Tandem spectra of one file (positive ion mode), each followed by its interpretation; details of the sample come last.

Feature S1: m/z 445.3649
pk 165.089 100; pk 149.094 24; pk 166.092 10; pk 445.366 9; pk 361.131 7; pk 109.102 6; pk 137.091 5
Tentative composition C29H49O3+. This scan alone may not settle the call. Some main peaks are unassigned, so the spectrum may be mixed. Retention time: 7.9 min.

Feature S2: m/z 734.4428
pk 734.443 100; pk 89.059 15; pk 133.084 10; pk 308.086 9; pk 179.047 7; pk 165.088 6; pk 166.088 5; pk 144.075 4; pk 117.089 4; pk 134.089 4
Fragments with one fitting formula: 144.075 C5H10N3O2+, 89.059 C4H9O2+. Retention time: 8.0 min.

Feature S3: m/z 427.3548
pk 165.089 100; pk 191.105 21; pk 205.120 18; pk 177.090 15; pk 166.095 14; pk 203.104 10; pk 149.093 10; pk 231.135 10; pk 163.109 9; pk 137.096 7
Tentative composition C29H47O2+. This scan alone may not settle the call. Some main peaks are unassigned, so the spectrum may be mixed. Retention time: 8.1 min.

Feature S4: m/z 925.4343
pk 925.434 100 = C44H70NaO19+ (precursor); pk 483.218 7 = C22H36NaO10+; pk 197.080 5 = C10H13O4+; pk 465.207 4; pk 219.061 4; pk 267.121 3; pk 837.386 3; pk 307.113 2 = C14H20NaO6+; pk 484.221 2; pk 395.166 2 = C18H28NaO8+
[M+Na]+ of C44H70O19; a weak lead is CC(C)C(=O)OCC1OC(OC2C(COC(=O)C(C)C)OC(OC(=O)C(C)C)C(OC(=O)C(C)C)C2OC(=O)C(C)C)C(OC(=O)C(C)C)C(OC(=O)C(C)C)C1OC(=O)C(C)C or something close to it. Likely class: Organooxygen compounds. Estimated probability 0.51. Retention time: 8.8 min.
Candidates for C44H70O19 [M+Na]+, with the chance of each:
- CC(C)C(=O)OCC1OC(OC2(COC(=O)C(C)C)OC(COC(=O)C(C)C)C(OC(=O)C(C)C)C2OC(=O)C(C)C)C(OC(=O)C(C)C)C(OC(=O)C(C)C)C1OC(=O)C(C)C: 24%
- CCCC(=O)OCC1OC(OC2C(COC(=O)CCC)OC(COC(=O)CCC)(OC(=O)CCC)C2OC(=O)CCC)C(OC(=O)CCC)C(OC(=O)CCC)C1OC(=O)CCC: 11%
- CC(C)C(=O)OCC1OC(OC2C(COC(=O)C(C)C)OC(OC(=O)C(C)C)C(OC(=O)C(C)C)C2OC(=O)C(C)C)C(OC(=O)C(C)C)C(OC(=O)C(C)C)C1OC(=O)C(C)C: 8%
- CC(C)C(=O)OCC1OC(OC2OC(COC(=O)C(C)C)C(OC(=O)C(C)C)C(OC(=O)C(C)C)C2OC(=O)C(C)C)C(OC(=O)C(C)C)C(OC(=O)C(C)C)C1OC(=O)C(C)C: 7%
- CCCC(=O)OCC1OC(OC2(COC(=O)CCC)OC(COC(=O)CCC)C(OC(=O)CCC)C2OC(=O)CCC)C(OC(=O)CCC)C(OC(=O)CCC)C1OC(=O)CCC: 7%
- not listed: 43%

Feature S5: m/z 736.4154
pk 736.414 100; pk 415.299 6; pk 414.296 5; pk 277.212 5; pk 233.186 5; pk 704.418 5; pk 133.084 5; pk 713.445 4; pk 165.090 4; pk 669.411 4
Unknown. Retention time: 8.9 min.

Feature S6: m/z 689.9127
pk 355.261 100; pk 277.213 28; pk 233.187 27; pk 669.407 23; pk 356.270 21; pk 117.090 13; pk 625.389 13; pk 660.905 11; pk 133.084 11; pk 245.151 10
No confident match or formula. Retention time: 9.0 min.

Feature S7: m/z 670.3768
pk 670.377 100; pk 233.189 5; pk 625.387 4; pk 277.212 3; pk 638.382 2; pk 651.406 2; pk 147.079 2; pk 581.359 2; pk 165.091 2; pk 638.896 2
Not annotated. Retention time: 9.0 min.

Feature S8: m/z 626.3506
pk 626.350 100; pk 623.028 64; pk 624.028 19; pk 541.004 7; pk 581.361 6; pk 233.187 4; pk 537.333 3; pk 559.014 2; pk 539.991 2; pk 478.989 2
Tentative composition C32H52NO11+. This scan alone may not settle the call. Retention time: 9.0 min.

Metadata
Species: Homo sapiens
MS platform: maXis
Study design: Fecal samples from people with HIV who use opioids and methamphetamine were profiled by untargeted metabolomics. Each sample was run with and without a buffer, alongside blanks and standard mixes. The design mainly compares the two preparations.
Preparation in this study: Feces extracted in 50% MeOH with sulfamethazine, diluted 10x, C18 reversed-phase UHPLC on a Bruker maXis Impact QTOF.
Method: C18 RP-UHPLC, Bruker maXis Impact
Extract: 50% methanol
Material: feces
Treatment: with buffer
Clinical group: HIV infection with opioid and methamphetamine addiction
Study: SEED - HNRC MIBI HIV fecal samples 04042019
